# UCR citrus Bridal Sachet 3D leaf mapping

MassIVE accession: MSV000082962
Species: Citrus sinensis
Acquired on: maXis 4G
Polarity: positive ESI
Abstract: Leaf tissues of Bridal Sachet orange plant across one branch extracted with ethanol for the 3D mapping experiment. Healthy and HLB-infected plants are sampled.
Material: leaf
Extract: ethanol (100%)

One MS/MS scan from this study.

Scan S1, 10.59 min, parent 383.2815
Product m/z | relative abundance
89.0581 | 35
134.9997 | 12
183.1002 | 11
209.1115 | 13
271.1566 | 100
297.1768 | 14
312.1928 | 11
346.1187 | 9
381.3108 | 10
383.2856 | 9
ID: Ion formula C22H39O5+; adduct and structure open. A better scan would help confirm this.
